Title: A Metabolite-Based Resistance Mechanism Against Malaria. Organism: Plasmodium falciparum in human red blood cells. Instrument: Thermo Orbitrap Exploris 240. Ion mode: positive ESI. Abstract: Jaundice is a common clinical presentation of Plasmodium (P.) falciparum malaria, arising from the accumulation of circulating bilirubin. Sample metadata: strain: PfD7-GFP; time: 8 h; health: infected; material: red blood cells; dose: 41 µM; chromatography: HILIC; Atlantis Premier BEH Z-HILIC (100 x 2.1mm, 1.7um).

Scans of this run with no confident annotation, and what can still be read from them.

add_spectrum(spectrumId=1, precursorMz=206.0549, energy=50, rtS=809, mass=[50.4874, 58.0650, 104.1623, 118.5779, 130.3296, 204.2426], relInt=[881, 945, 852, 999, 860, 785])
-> The ion is C5H14NNaO4P+. Another ion of the same compound would help confirm this. Some main peaks are unassigned, so the spectrum may be mixed. The spectrum may be mixed.

add_spectrum(spectrumId=2, precursorMz=72.0807, energy=50, rtS=810, mass=[44.0495, 55.0542, 55.6281, 68.3333, 72.0807], relInt=[119, 398, 87, 92, 999], annotation=["C2H6N+", "C4H7+", "", "", "C4H10N+ (precursor)"])
-> Likely formula C4H9N ([M+H]+, ion C4H10N+).
Possible structures (probability): Pyrrolidine, C1CCNC1 as [M+H]+: 0.22 | 1-aminobutan-2-ol, CCC(O)CN as [M+H-H2O]+: 0.03 | not listed: 0.75

add_spectrum(spectrumId=3, precursorMz=228.1955, energy=50, charge="1+", rtS=810, mass=[50.5532, 81.0698, 93.3437, 95.0850, 96.4048], relInt=[536, 999, 489, 730, 537], annotation=["", "C6H9+", "", "C7H11+", ""])
-> The ion is C13H26NO2+.

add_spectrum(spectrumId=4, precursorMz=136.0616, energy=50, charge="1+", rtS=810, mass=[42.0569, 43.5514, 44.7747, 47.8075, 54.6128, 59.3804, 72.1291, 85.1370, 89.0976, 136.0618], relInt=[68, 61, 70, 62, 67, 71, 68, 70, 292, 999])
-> The ion is C5H6N5+. A better scan would help confirm this.

add_spectrum(spectrumId=5, precursorMz=205.1180, energy=50, rtS=810, mass=[61.0433, 84.0808, 130.0863, 199.9392], relInt=[107, 999, 234, 99], annotation=["", "C5H10N+", "C6H12NO2+", ""])
-> Likely formula C8H16N2O4 ([M+H]+, ion C8H17N2O4+). Likely class: Carboxylic acids and derivatives.
Possible structures for C8H16N2O4 [M+H]+ (probability): CML - carboxymethyl lysine, NC(CCCCNCC(=O)O)C(=O)O: 0.49 | not listed: 0.51

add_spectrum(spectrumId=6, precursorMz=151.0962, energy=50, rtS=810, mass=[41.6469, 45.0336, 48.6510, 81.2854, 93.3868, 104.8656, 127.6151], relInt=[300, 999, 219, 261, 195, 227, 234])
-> The ion is C6H15O4+. A better scan would help confirm this. Some main peaks are unassigned, so the spectrum may be mixed.

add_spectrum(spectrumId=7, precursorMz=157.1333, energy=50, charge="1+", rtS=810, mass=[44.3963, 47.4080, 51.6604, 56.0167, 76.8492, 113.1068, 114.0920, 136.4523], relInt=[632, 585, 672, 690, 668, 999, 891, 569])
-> Likely formula C8H16N2O ([M+H]+, ion C8H17N2O+). Some main peaks are unassigned, so the spectrum may be mixed.

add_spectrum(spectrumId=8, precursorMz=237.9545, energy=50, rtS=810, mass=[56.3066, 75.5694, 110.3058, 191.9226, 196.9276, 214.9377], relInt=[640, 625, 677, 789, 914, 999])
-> Likely inorganic or metal-containing ion. A better scan would help confirm this.

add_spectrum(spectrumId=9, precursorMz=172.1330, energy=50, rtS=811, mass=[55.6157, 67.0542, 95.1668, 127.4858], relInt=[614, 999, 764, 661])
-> The ion is C9H18NO2+. A better scan would help confirm this. Some main peaks are unassigned, so the spectrum may be mixed.

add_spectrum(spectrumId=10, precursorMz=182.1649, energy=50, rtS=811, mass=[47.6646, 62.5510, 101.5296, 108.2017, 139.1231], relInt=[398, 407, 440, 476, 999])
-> The ion is C10H20N3+. A better scan would help confirm this. Some main peaks are unassigned, so the spectrum may be mixed.

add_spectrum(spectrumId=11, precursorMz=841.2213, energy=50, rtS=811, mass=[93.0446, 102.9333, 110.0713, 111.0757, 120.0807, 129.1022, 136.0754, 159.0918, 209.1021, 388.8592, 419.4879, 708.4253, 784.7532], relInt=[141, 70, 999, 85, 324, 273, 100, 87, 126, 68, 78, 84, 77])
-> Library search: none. No formula scored well. Fragments with one fitting formula: 159.0918 C10H11N2+, 136.0754 C8H10NO+, 129.1022 C6H13N2O+, 120.0807 C8H10N+, 110.0713 C5H8N3+, 93.0446 C5H5N2+. Possible markers: 120.0807 (phenylalanine immonium), 110.0713 (histidine immonium). The spectrum may be mixed.

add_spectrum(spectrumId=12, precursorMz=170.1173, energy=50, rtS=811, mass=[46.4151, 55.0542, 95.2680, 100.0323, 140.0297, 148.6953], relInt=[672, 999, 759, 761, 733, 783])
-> The ion is C9H16NO2+. Some main peaks are unassigned, so the spectrum may be mixed.

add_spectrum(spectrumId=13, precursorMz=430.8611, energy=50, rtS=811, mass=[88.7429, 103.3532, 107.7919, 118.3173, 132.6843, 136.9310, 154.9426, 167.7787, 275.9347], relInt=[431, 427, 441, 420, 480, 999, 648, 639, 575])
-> Likely inorganic or metal-containing ion.

add_spectrum(spectrumId=14, precursorMz=262.1393, energy=50, charge="1+", rtS=812, mass=[80.4242, 80.5270, 84.0810, 212.0008], relInt=[230, 206, 999, 268], annotation=["", "", "C5H10N+", ""])
-> Likely formula C10H19N3O5 ([M+H]+, ion C10H20N3O5+). Likely class: Carboxylic acids and derivatives. A better scan would help confirm this.
Possible structures for C10H19N3O5 [M+H]+ (probability): Alpha-Aspartyl-lysine, NCCCCC(NC(=O)C(N)CC(=O)O)C(=O)O: 0.26 | not listed: 0.74

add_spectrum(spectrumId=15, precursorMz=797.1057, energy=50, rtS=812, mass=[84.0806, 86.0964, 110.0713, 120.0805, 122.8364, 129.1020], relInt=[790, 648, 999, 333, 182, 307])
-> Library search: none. No formula scored well. Fragments with one fitting formula: 129.1020 C6H13N2O+, 120.0805 C8H10N+, 110.0713 C5H8N3+, 86.0964 C5H12N+, 84.0806 C5H10N+. Possible markers: 120.0805 (phenylalanine immonium), 110.0713 (histidine immonium), 86.0964 (leucine or isoleucine immonium). The spectrum may be mixed.
